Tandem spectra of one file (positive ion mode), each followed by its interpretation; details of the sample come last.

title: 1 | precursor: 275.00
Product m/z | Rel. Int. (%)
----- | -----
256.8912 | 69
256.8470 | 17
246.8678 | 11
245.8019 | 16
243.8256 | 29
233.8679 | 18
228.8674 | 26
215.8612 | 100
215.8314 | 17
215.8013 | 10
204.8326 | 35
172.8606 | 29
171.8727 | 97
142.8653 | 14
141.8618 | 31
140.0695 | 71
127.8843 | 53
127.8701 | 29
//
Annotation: Likely inorganic or metal-containing ion. RT = 19.9 min

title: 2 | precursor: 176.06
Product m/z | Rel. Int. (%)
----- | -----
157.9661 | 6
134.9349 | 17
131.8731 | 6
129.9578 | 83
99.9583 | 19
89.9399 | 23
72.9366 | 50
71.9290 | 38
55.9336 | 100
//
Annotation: Likely inorganic or metal-containing ion. This scan alone may not settle the call. RT = 19.9 min

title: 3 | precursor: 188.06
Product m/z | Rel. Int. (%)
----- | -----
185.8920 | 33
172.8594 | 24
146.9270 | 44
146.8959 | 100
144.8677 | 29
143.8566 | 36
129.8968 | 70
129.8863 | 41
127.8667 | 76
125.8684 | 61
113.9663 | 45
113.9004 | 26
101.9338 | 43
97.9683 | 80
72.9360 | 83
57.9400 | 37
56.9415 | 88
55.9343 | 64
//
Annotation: Likely inorganic or metal-containing ion. This scan alone may not settle the call. RT = 19.9 min

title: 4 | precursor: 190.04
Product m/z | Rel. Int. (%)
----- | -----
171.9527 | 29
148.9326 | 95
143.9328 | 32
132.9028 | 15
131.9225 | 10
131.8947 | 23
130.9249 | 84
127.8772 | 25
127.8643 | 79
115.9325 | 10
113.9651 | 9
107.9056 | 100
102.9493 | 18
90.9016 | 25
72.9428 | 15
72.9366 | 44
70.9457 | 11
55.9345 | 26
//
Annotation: Likely inorganic or metal-containing ion. This scan alone may not settle the call. RT = 19.9 min

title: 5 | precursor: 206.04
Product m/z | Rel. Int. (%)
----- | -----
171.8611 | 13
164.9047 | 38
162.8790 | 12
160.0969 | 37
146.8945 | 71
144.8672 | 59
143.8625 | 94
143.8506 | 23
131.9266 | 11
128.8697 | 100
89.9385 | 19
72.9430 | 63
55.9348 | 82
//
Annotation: Likely inorganic or metal-containing ion. This scan alone may not settle the call. RT = 19.9 min

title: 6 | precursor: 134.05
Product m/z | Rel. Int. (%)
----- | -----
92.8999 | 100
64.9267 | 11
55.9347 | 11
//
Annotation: Likely inorganic or metal-containing ion. RT = 19.9 min

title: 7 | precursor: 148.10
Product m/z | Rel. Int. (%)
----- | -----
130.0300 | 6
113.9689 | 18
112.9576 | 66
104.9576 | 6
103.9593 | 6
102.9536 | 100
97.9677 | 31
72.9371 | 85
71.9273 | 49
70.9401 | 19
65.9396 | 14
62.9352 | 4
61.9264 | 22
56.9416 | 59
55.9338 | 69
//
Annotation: Likely inorganic or metal-containing ion. RT = 19.9 min

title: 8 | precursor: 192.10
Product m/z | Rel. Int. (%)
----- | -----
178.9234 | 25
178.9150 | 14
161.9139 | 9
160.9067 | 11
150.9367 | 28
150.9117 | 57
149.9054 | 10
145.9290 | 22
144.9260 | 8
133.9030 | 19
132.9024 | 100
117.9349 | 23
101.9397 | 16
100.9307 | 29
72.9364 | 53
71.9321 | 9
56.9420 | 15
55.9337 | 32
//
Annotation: Likely inorganic or metal-containing ion. RT = 19.9 min

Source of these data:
Acquired on: ABI Sciex 5600 TripleTOF
Preparation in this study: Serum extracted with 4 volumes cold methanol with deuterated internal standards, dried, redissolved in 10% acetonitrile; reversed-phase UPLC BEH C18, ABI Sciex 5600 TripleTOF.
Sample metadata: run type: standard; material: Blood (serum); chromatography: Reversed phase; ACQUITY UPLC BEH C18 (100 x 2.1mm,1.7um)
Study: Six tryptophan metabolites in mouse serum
